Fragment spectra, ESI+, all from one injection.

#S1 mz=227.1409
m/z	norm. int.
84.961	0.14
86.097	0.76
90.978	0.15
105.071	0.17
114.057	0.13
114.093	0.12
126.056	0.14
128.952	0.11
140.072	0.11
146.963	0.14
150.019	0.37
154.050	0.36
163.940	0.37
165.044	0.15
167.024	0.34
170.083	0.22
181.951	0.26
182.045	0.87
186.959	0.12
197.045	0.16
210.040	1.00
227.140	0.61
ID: C11H19N2O3+; most likely C11H18N2O3 as [M+H]+. No structure assigned. Some main peaks are unassigned, so the spectrum may be mixed. RT = 1.5 min

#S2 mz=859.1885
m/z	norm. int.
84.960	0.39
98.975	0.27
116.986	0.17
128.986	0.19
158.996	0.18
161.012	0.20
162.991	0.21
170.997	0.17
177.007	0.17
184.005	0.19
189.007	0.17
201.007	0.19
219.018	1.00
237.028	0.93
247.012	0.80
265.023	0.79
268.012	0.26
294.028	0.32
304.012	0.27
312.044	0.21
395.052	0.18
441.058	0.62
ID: Tentative composition C34H39N2O24+. This ion alone may not settle the call. Confidence 0.51. RT = 2.4 min

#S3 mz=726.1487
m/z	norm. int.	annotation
85.029	0.06	C4H5O2+
97.029	0.05	C5H5O2+
147.044	1.00	C9H7O2+
148.049	0.12
166.050	0.12	C8H8NO3+
178.050	0.17	C9H8NO3+
194.045	0.12	C9H8NO4+
380.095	0.11	C14H20O12+•
ID: Tentative composition C30H32NO20+. This ion alone may not settle the call. Confidence 0.79. RT = 1.9 min

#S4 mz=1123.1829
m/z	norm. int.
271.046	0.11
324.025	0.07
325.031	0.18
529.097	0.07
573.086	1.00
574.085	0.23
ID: Composition C48H44NaO30+; not identified further. Some main peaks are unassigned, so the spectrum may be mixed. RT = 2.7 min

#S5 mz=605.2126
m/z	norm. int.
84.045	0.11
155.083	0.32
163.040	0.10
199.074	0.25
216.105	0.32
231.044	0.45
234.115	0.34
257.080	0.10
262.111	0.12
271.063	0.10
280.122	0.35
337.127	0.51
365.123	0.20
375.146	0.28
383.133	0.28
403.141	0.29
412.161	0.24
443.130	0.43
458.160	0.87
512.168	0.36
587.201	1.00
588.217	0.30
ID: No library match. No confident formula. Precursor loses H2O to 587.201. Small ions: 84.045 C4H6NO+. RT = 2.2 min

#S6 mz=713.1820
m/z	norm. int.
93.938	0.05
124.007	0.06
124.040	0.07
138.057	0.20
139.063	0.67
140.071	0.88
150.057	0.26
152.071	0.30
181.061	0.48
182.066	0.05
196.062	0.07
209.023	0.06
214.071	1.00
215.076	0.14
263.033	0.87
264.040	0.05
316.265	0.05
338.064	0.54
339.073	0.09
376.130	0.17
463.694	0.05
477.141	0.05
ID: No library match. No confident formula. Small ions: 152.071 C8H10NO2+, 140.071 C7H10NO2+, 124.040 C6H6NO2+. RT = 1.1 min

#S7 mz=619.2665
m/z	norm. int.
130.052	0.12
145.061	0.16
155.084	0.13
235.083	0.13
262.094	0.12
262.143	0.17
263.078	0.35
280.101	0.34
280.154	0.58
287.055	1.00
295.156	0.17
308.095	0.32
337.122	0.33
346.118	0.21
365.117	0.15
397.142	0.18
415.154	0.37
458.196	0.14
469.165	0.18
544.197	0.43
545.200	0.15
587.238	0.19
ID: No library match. No confident formula. Precursor loses CH4O to 587.238. RT = 2.8 min

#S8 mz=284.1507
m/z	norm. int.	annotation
89.061	0.07	C4H9O2+ (C10H13NO3 lost)
105.070	1.00	C8H9+ (C6H13NO5 lost)
106.073	0.08
121.065	0.08	C8H9O+ (C6H13NO4 lost)
122.098	0.06
132.081	0.10	C9H10N+ (C5H12O5 lost)
133.087	0.05
150.993	0.05
163.039	0.30
164.107	0.14	C10H14NO+ (C4H8O4 lost)
192.104	0.07
206.121	0.05
224.128	0.51	C12H18NO3+ (C2H4O2 lost)
225.132	0.10
240.021	0.05
266.139	0.18	C14H20NO4+ (H2O lost)
284.149	0.84	C14H22NO5+ (precursor)
ID: Tentative composition C14H22NO5+. Confidence 0.75. RT = 1.6 min

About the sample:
Source: Zea mays
MS platform: Q-Exactive
Study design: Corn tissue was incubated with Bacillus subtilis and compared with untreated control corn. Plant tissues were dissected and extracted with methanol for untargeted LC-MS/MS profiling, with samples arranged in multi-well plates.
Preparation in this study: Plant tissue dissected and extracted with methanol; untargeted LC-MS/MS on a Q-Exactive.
Extract: methanol
Material: corn plant tissue
Treatment: untreated control
Project: Corn-Bacillus Interaction V
MassIVE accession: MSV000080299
